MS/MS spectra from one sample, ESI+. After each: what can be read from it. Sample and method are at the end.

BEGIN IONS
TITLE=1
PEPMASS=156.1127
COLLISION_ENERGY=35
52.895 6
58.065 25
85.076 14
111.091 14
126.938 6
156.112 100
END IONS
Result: Likely formula C7H13N3O ([M+H]+, ion C7H14N3O+). (p = 0.86). Retention 183 s.
Possible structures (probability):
0.08 C[N+]1(CCNC=O)C=NCC1 as [M]+
0.04 CC1CC2C(=O)NCCN2N1 as [M+H]+
0.04 6-amino-1,2,3,6,7,8-hexahydropyrazolo[1,2-a]pyridazin-5-one, NC1CCN2CCCN2C1=O as [M+H]+
0.03 2,3,4,6,7,8,9,9a-octahydropyrazino[1,2-a]pyrazin-1-one, O=C1NCCN2CCNCC12 as [M+H]+
0.81 other
Peaks:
58.065 C3H8N+
85.076 C4H9N2+
111.091 C6H11N2+
156.112 C7H14N3O+ (precursor)

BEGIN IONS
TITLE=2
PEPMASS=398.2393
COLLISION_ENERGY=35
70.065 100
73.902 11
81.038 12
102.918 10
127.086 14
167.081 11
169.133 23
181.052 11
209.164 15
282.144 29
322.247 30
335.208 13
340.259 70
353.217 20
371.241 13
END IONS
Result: Precursor loses CH3NO to 353.217. No confident formula. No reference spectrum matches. Retention 185 s.

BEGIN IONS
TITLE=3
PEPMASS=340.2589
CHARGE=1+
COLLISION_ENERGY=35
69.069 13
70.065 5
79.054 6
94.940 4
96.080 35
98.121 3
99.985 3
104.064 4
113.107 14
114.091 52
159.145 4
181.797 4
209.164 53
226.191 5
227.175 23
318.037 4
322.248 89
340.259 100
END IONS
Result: [M+H]+ of C18H33N3O3, probably O=C1CCCCCNC(=O)CCCCCNC(=O)CCCCCN1. Class: Lactams. (p = 0.75). Retention 186 s.
Possible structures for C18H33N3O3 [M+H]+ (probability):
0.75 O=C1CCCCCNC(=O)CCCCCNC(=O)CCCCCN1
0.25 other
Peaks:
69.069 C5H9+
70.065 C4H8N+
79.054 C6H7+
96.080 C6H10N+
113.107 C6H13N2+
114.091 C6H12NO+
209.164 C12H21N2O+
226.191 C12H24N3O+
227.175 C12H23N2O2+
322.248 C18H32N3O2+
340.259 C18H34N3O3+ (precursor)

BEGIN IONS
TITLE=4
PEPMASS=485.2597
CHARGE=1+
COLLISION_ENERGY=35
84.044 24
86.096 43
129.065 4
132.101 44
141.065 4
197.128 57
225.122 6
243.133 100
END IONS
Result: Tentative composition C22H37N4O8+. Class: Carboxylic acids and derivatives. (p = 0.90). Retention 185 s.
Peaks:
84.044 C4H6NO+
86.096 C5H12N+
129.065 C5H9N2O2+
132.101 C6H14NO2+
197.128 C10H17N2O2+
225.122 C11H17N2O3+
243.133 C11H19N2O4+

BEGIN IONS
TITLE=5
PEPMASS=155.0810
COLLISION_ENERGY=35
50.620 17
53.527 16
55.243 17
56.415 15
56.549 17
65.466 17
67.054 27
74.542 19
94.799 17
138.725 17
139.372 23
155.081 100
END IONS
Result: Composition C7H11N2O2+; not identified further. A better scan would help confirm this. Some main peaks are unassigned, so the spectrum may be mixed. Retention 185 s.

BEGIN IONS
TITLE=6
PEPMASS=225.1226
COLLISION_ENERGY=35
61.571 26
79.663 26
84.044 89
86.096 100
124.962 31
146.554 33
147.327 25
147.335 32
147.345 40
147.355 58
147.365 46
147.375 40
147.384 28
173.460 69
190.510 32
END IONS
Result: Composition C11H17N2O3+; not identified further. Some main peaks are unassigned, so the spectrum may be mixed. Retention 184 s.

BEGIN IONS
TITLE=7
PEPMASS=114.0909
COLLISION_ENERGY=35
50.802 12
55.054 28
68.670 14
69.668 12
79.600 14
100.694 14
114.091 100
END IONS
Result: Composition C6H12NO+; not identified further. A better scan would help confirm this. The spectrum may be mixed. Retention 185 s.

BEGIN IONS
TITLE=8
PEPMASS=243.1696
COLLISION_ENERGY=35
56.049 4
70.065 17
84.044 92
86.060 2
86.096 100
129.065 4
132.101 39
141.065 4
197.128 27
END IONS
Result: Tentative composition C12H23N2O3+. Class: Carboxylic acids and derivatives. (p = 0.83) The spectrum may be mixed. Retention 186 s.
Peaks:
70.065 C4H8N+
84.044 C4H6NO+
86.096 C5H12N+
132.101 C6H14NO2+
197.128 C10H17N2O2+

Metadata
Sample origin: Homo sapiens
Mass spectrometer: Obitrap ID-X Tribrid
Time: 2-10 days (fresh, pre-placement)
Clinical group: deceased body donor
Method: HILIC, positive ESI, metabolomics
Material: tibial bone
Decomposition stage: Fresh
Data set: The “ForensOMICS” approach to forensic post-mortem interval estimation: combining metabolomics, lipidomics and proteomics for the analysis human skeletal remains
